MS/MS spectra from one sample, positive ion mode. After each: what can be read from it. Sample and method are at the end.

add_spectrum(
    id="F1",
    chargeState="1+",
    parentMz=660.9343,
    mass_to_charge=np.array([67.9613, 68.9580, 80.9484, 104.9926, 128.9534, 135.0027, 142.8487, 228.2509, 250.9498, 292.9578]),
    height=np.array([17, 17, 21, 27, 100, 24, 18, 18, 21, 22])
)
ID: Likely inorganic or metal-containing ion. The spectrum may be mixed. Retention time: 22 s.

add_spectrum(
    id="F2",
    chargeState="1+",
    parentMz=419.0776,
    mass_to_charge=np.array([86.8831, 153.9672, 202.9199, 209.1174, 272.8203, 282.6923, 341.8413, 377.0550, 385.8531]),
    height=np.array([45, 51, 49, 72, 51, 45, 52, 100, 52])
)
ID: Likely inorganic or metal-containing ion. The spectrum may be mixed. Retention time: 46 s.

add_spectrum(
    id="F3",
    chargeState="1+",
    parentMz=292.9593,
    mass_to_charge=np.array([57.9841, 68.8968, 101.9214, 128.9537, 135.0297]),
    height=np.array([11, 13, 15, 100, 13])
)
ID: Likely inorganic or metal-containing ion. Retention time: 52 s.

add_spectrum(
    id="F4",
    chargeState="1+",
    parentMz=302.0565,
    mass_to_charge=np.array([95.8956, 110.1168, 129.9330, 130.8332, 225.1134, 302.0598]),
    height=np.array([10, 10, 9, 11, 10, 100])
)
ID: Likely inorganic or metal-containing ion. Retention time: 76 s.

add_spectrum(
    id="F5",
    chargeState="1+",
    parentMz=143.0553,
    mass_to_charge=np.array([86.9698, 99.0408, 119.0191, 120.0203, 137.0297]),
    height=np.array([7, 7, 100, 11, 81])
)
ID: Probably not a sample metabolite as such: magnesium adduct ion, MgC5H11O3+. Retention time: 99 s.

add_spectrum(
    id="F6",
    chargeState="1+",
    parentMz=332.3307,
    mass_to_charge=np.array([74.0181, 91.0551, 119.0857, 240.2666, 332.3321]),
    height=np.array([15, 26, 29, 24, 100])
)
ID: Likely Benzyl-dimethyl-tetradecylammonium, CCCCCCCCCCCCCC[N+](C)(C)Cc1ccccc1 or a close isomer (C23H42N, [M]+). Likely class: Benzene and substituted derivatives. Retention time: 99 s.
Ranked candidates for C23H42N [M]+: Benzyl-dimethyl-tetradecylammonium, CCCCCCCCCCCCCC[N+](C)(C)Cc1ccccc1: 49%; dodecyl-[(4-ethylphenyl)methyl]-dimethylazanium, CCCCCCCCCCCC[N+](C)(C)Cc1ccc(CC)cc1: 4%; benzyl-ethyl-methyl-tridecylazanium, CCCCCCCCCCCCC[N+](C)(CC)Cc1ccccc1: 4%; not listed: 43%
Assigned peaks: 332.3321 precursor; 119.0857 C9H11+; 91.0551 C7H7+

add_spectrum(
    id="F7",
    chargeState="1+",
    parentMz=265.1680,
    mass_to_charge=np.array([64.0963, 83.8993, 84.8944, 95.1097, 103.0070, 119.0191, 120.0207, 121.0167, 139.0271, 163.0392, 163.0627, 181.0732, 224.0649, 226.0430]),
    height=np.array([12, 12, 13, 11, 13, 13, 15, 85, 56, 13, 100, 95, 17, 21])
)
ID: Ranked ion formulas (unconfirmed): C11H26N2O3P+, score 0.24. Retention time: 175 s.

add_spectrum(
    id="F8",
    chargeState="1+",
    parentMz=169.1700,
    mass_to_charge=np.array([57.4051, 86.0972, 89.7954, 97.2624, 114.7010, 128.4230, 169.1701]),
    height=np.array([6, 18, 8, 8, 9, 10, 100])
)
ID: Composition C10H21N2+; not identified further. This scan alone may not settle the call. The spectrum may be mixed. Retention time: 180 s.

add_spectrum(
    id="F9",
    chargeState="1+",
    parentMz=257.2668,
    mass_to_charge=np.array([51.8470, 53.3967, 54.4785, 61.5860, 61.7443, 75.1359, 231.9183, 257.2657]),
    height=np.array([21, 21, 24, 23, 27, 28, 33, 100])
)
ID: Best ion formula, uncertain: C16H34NO+. What was isolated is the M+1 isotope of that ion. Retention time: 284 s.

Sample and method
Source: Homo sapiens
Instrument: Thermo Scientific Q Exactive Orbitrap
Time: run-in start (before transplantation)
Clinical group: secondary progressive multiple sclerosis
Method: lipidomics positive mode
Treatment: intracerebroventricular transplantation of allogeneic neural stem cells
Material: cerebrospinal fluid
Run details: time group: START
Title: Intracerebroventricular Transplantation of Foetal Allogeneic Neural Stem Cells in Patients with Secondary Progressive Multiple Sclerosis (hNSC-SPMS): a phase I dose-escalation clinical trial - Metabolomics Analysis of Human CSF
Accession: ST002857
